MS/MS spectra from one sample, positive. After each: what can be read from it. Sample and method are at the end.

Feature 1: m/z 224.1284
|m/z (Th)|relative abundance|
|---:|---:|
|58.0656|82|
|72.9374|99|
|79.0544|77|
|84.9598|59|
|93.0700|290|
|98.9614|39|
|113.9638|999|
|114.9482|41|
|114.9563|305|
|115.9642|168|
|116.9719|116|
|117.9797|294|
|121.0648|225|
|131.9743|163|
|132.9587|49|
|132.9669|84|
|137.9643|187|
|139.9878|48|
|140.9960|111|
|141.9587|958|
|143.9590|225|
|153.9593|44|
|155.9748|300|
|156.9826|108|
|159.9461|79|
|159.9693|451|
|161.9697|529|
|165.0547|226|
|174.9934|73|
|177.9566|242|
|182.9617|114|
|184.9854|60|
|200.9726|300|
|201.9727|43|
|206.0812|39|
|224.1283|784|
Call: Neutral losses: C3H9N to 165.0547. Ion formula probably C12H18NO3+. This scan alone may not settle the call. Much of the strong signal is not assigned to this ion. tR 499 s.

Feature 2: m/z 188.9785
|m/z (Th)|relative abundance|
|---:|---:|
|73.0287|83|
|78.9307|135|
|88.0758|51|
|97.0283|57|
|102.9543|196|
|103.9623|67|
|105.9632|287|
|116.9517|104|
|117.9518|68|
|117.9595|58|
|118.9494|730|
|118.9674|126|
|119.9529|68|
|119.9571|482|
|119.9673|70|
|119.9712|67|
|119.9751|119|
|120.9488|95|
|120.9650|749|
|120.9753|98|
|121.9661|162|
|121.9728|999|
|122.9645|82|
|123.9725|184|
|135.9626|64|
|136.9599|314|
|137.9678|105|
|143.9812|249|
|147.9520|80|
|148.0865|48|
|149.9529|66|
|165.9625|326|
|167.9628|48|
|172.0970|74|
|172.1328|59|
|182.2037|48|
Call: Likely inorganic or metal-containing ion. tR 498 s.

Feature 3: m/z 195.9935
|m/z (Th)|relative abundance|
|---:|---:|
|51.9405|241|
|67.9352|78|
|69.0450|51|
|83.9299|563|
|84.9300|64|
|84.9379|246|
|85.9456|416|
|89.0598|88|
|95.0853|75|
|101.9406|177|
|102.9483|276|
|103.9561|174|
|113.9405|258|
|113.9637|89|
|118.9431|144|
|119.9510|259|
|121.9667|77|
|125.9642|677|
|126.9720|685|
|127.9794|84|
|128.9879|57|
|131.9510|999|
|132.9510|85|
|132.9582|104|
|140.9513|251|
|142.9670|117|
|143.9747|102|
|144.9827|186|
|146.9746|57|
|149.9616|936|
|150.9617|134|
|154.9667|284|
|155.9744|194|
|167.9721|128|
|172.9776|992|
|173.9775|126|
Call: Likely inorganic or metal-containing ion. tR 497 s.

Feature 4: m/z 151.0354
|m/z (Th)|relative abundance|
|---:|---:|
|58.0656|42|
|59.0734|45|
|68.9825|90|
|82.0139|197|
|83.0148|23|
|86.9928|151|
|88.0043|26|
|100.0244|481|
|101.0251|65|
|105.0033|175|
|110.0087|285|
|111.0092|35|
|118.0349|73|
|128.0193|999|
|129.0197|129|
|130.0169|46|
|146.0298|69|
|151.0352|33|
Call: Probably not a sample metabolite as such: magnesium adduct ion, MgC5H7N2O2+. tR 497 s.

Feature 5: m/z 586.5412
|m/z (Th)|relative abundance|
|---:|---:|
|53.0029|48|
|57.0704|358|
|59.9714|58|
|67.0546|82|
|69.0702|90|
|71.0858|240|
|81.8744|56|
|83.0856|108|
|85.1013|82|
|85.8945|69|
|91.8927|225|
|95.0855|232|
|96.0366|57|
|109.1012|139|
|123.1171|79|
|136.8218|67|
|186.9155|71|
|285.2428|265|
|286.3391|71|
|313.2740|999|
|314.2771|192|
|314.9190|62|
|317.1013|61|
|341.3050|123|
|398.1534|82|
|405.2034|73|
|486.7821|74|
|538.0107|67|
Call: Ion formula probably C35H72NO5+. tR 484 s.

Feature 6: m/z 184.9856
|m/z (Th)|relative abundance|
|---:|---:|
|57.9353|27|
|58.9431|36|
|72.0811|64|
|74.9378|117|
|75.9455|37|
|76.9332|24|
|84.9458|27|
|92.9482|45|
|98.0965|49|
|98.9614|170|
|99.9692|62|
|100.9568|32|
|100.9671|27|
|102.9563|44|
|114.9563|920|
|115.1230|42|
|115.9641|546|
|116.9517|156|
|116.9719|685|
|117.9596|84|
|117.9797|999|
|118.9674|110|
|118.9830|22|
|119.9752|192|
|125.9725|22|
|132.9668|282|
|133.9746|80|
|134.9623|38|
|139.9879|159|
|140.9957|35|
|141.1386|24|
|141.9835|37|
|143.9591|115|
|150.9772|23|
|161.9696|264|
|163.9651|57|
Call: Likely inorganic or metal-containing ion. This scan alone may not settle the call. tR 492 s.

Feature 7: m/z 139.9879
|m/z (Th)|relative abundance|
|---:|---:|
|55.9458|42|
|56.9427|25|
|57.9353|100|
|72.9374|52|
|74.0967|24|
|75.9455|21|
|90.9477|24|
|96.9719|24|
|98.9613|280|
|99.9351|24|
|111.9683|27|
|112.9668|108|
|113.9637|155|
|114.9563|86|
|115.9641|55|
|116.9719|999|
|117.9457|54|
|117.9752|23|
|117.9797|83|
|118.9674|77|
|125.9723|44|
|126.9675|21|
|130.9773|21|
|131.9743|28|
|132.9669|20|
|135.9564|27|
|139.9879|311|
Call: Likely inorganic or metal-containing ion. tR 494 s.

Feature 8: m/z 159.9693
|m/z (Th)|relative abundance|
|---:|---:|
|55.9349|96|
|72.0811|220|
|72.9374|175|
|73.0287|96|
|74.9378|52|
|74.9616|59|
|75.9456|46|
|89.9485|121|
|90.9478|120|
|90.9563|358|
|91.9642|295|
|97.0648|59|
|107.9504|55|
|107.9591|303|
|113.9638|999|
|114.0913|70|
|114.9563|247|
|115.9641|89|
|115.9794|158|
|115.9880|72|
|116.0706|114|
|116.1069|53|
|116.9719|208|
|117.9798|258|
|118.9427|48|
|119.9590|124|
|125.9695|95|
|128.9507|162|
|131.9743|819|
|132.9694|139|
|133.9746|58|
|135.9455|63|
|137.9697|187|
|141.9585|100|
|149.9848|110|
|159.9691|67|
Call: Likely inorganic or metal-containing ion. tR 497 s.

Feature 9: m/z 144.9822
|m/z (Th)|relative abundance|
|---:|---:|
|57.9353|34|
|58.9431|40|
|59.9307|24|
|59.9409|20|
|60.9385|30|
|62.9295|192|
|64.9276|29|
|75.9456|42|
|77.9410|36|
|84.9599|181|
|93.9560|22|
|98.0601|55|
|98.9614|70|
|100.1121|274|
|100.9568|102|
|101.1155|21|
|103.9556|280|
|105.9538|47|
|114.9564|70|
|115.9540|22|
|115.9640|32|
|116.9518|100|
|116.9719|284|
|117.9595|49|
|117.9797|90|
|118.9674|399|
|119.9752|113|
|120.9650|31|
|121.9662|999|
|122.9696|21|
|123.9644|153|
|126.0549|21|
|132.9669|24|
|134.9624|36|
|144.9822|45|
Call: Likely inorganic or metal-containing ion. tR 498 s.

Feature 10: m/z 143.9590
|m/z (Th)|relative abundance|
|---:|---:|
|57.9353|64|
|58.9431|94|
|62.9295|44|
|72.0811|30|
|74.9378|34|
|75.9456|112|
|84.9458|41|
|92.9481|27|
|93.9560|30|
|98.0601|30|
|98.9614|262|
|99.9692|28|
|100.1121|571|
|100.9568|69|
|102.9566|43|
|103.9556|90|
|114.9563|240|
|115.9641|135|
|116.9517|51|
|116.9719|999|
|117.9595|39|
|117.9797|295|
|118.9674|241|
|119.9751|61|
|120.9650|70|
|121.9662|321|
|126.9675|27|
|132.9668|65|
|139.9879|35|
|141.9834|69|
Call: Likely inorganic or metal-containing ion. tR 494 s.

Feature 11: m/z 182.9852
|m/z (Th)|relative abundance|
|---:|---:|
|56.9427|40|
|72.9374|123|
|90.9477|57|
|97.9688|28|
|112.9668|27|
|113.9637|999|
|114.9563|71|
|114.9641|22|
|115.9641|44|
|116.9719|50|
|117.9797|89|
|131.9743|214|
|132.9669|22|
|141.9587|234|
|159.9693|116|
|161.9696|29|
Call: Likely inorganic or metal-containing ion. tR 498 s.

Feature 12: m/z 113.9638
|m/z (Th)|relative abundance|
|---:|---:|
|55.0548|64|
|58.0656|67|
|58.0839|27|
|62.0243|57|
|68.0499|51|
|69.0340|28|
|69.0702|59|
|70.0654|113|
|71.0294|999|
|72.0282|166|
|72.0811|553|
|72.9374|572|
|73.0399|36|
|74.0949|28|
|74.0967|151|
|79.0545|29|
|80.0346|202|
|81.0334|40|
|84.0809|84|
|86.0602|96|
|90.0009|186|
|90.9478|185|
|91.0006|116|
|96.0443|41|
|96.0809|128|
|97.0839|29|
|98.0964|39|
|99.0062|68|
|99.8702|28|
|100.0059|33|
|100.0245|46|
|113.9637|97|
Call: Unassigned. tR 498 s.

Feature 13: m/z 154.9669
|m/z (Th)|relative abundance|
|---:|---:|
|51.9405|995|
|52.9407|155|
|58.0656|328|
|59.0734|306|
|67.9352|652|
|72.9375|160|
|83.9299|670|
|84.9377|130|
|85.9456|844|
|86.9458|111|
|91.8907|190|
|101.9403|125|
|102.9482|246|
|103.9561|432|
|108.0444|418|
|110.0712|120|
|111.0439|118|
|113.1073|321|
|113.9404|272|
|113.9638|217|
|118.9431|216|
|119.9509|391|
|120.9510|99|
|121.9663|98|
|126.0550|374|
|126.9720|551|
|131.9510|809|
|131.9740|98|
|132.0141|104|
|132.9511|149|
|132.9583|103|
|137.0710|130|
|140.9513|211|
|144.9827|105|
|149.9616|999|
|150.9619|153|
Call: Likely inorganic or metal-containing ion. tR 496 s.

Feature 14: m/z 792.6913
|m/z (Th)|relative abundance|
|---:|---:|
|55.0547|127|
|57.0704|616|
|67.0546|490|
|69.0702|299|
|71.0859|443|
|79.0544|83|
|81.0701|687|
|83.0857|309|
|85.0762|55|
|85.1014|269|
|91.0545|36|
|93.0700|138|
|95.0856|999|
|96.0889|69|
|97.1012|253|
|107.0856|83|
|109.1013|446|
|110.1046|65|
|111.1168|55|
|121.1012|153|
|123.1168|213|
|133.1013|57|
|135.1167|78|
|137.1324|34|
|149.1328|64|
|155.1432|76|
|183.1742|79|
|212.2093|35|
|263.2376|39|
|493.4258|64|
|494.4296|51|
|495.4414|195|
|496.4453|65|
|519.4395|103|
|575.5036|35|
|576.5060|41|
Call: By mass alone: 109.1013 C8H13+, 95.0856 C7H11+, 81.0701 C6H9+, 67.0546 C5H7+, 57.0704 C4H9+. tR 482 s.

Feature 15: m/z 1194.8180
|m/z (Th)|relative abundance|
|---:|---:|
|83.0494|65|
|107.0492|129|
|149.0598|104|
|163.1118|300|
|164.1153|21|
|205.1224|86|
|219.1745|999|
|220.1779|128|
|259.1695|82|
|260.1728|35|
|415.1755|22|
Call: [M+NH4]+ of C73H108O12; a weak lead is Antioxidant 1010, CC(C)(C)c1cc(CCC(=O)OCC(COC(=O)CCc2cc(C(C)(C)C)c(O)c(C(C)(C)C)c2)(COC(=O)CCc2cc(C(C)(C)C)c(O)c(C(C)(C)C)c2)COC(=O)CCc2cc(C(C)(C)C)c(O)c(C(C)(C)C)c2)cc(C(C)(C)C)c1O or something close to it. tR 487 s.
Possible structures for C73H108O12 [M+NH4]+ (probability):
- Antioxidant 1010, CC(C)(C)c1cc(CCC(=O)OCC(COC(=O)CCc2cc(C(C)(C)C)c(O)c(C(C)(C)C)c2)(COC(=O)CCc2cc(C(C)(C)C)c(O)c(C(C)(C)C)c2)COC(=O)CCc2cc(C(C)(C)C)c(O)c(C(C)(C)C)c2)cc(C(C)(C)C)c1O, p=0.46
- other, p=0.54

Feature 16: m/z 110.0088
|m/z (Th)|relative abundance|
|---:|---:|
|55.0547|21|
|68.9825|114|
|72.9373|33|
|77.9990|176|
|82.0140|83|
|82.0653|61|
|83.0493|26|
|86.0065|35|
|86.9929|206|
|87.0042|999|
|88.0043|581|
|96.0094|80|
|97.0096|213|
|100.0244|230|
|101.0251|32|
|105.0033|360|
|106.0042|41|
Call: Probably not a sample metabolite as such: magnesium adduct ion, MgC3H4NO2+. tR 499 s.

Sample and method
Source: Homo sapiens
Acquired on: Q Exactive
Study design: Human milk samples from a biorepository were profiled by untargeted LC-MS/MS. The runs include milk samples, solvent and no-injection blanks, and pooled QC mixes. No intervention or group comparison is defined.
Material: human milk
Keywords: Human milk, Breastmilk
MassIVE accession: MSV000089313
